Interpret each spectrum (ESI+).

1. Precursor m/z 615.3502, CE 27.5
strong (>30%): 615.349 [precursor]
medium (5-30%): 67.055 [C5H7+] 79.055 [C6H7+] 81.071 [C6H9+] 93.071 [C7H9+] 333.204 [C18H30NaO4+] 389.230 [C21H34NaO5+]
weak (<5%): 55.055 [C4H7+] 81.034 [C5H5O+] 91.055 [C7H7+] 105.070 [C8H9+] 107.086 [C8H11+] 119.086 [C9H11+] 121.101 [C9H13+]
Call: Likely formula C33H52O9 ([M+Na]+, ion C33H52NaO9+). Confidence 0.75.

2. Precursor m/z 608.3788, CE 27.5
strong (>30%): 55.055 [C4H7+] 79.055 [C6H7+] 93.070 [C7H9+] 283.154 [C15H23O5+] 291.195 [C18H27O3+] 573.342 [C33H49O8+ (loss of H2O + NH3)]
medium (5-30%): 67.055 [C5H7+] 69.071 [C5H9+] 81.071 [C6H9+] 91.055 [C7H7+] 105.070 [C8H9+] 107.086 [C8H11+] 163.112 [C11H15O+] 365.232 [C21H33O5+]
Call: Likely formula C33H50O9 ([M+NH4]+, ion C33H54NO9+). Confidence 0.78.

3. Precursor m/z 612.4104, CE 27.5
strong (>30%): 55.055 [C4H7+] 67.055 [C5H7+] 79.055 [C6H7+] 81.034 [C5H5O+] 81.070 [C6H9+] 91.055 [C7H7+] 93.070 [C7H9+] 95.050 [C6H7O+] 95.086 [C7H11+] 105.070 [C8H9+] 119.086 [C9H11+] 133.101 [C10H13+] 283.154 [C15H23O5+] 477.284
Call: Ion formula probably C33H58NO9+. Confidence 0.63.

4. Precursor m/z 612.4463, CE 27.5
strong (>30%): 55.055 [C4H7+] 67.055 [C5H7+] 79.055 [C6H7+] 81.034 [C5H5O+] 81.071 [C6H9+] 91.055 [C7H7+] 93.070 [C7H9+] 95.086 [C7H11+] 105.070 [C8H9+] 119.086 [C9H11+] 131.086 [C10H11+] 267.159 [C15H23O4+] 335.258 [C21H35O3+] 527.371
Call: Likely formula C34H58O8 ([M+NH4]+, ion C34H62NO8+). Confidence 0.80.

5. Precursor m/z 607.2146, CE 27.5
strong (>30%): 607.214 [precursor]
medium (5-30%): 410.133 [C21H23NaO7+•]
weak (<5%): 395.109 [C20H20NaO7+] 411.140 [C21H24NaO7+ (loss of C10H12O4)]
Call: Likely formula C31H36O11 ([M+Na]+, ion C31H36NaO11+). Class: Furanoid lignans. Confidence 0.96.
Candidates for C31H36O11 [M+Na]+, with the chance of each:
  buddlenol B, COc1cc(C(O)C(CO)Oc2c(OC)cc(C3Oc4c(OC)cc(C=CCO)cc4C3CO)cc2OC)ccc1O 0.25
  Hedyotol C, COc1cc(C(O)C(CO)Oc2c(OC)cc(C3OCC4C(c5ccc(O)c(OC)c5)OCC34)cc2OC)ccc1O 0.23
  none of these 0.52

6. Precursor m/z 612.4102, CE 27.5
strong (>30%): 55.055 [C4H7+] 67.055 [C5H7+] 79.055 [C6H7+] 81.034 [C5H5O+] 81.070 [C6H9+] 91.055 [C7H7+] 97.102 [C7H13+] 105.070 [C8H9+] 107.086 [C8H11+] 125.096 [C8H13O+] 193.122 [C12H17O2+] 211.133 [C12H19O3+] 227.127 [C12H19O4+] 285.169 [C15H25O5+]
Call: Ion formula probably C33H58NO9+. Confidence 0.63.

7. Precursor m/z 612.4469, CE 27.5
strong (>30%): 55.055 [C4H7+] 67.055 [C5H7+] 79.055 [C6H7+] 81.034 [C5H5O+] 81.071 [C6H9+] 91.054 [C7H7+] 93.070 [C7H9+] 95.086 [C7H11+] 105.070 [C8H9+] 267.159 [C15H23O4+] 335.258 [C21H35O3+] 527.373 [C33H51O5+ (loss of CH11NO3)]
medium (5-30%): 95.050 [C6H7O+] 121.102 [C9H13+]
Call: Likely formula C34H58O8 ([M+NH4]+, ion C34H62NO8+). Confidence 0.81.

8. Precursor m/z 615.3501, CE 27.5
strong (>30%): 615.349 [precursor]
medium (5-30%): 331.188 [C18H28NaO4+]
weak (<5%): 55.055 [C4H7+] 67.055 [C5H7+] 69.071 [C5H9+] 79.055 [C6H7+] 81.071 [C6H9+] 91.055 [C7H7+] 93.070 [C7H9+] 95.050 [C6H7O+] 95.086 [C7H11+] 105.071 [C8H9+] 119.086 [C9H11+] 387.214 [C21H32NaO5+]
Call: Likely formula C33H52O9 ([M+Na]+, ion C33H52NaO9+). Confidence 0.77.

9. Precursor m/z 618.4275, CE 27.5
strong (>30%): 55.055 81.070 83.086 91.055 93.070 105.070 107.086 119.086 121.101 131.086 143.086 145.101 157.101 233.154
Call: Ranked ion formulas (unconfirmed): C36H61NO5P+ (score 0.16, explains 95%). Small ions: 157.101 C12H13+, 145.101 C11H13+, 143.086 C11H11+, 131.086 C10H11+, 121.101 C9H13+, 119.086 C9H11+, 107.086 C8H11+, 105.070 C8H9+, 93.070 C7H9+, 91.055 C7H7+, 83.086 C6H11+, 81.070 C6H9+. Possible markers: 91.055 (benzyl or tropylium).

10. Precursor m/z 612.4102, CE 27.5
strong (>30%): 55.055 [C4H7+] 67.055 [C5H7+] 79.055 [C6H7+] 81.034 [C5H5O+] 81.070 [C6H9+] 91.054 [C7H7+] 93.070 [C7H9+] 95.050 [C6H7O+] 105.070 [C8H9+] 107.086 [C8H11+] 119.086 [C9H11+] 193.122 [C12H17O2+] 211.133 [C12H19O3+] 285.169 [C15H25O5+]
Call: Ion formula probably C33H58NO9+. Confidence 0.63.

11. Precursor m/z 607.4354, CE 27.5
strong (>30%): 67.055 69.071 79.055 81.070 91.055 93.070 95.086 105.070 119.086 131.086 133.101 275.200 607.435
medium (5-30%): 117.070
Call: Ranked ion formulas (unconfirmed): C39H59O5+ (score 0.52, explains 85%). Top candidate: [M+H]+ of C39H58O5. Under C39H59O5+: peaks explained: 275.200 C18H27O2+, 133.101 C10H13+, 131.086 C10H11+, 119.086 C9H11+, 117.070 C9H9+, 105.070 C8H9+, 95.086 C7H11+, 93.070 C7H9+, 91.055 C7H7+, 81.070 C6H9+, 79.055 C6H7+, 69.071 C5H9+, 67.055 C5H7+.

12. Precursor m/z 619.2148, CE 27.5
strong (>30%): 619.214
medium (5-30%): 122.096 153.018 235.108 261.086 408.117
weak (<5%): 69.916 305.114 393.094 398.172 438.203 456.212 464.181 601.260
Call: Small ions: 122.096 C8H12N+.

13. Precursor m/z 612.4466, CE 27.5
strong (>30%): 67.055 [C5H7+] 79.055 [C6H7+] 81.034 [C5H5O+] 81.071 [C6H9+] 91.054 [C7H7+] 93.070 [C7H9+] 95.086 [C7H11+] 267.159 [C15H23O4+] 335.258 [C21H35O3+]
medium (5-30%): 95.050 [C6H7O+] 105.070 [C8H9+] 107.086 [C8H11+] 131.086 [C10H11+] 527.375 [C33H51O5+ (loss of CH11NO3)]
Call: Likely formula C34H58O8 ([M+NH4]+, ion C34H62NO8+). Confidence 0.81.

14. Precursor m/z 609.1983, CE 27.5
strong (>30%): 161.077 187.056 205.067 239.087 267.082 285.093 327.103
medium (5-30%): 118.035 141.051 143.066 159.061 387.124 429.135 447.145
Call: Precursor loses C6H10O5 to 447.145, C6H12O6 to 429.135, C12H20O10 to 285.093.

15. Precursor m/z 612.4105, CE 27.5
strong (>30%): 67.055 [C5H7+] 79.055 [C6H7+] 81.034 [C5H5O+] 81.071 [C6H9+] 91.055 [C7H7+] 93.070 [C7H9+] 95.050 [C6H7O+] 105.070 [C8H9+] 107.086 [C8H11+] 119.086 [C9H11+] 193.122 [C12H17O2+] 211.133 [C12H19O3+] 285.169 [C15H25O5+] 479.300 [C27H43O7+ (loss of C6H15NO2)]
Call: Ion formula probably C33H58NO9+. Confidence 0.63.

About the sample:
Study organism: Stachyurus yunnanensis
Mass spectrometer: Q Exactive
Title: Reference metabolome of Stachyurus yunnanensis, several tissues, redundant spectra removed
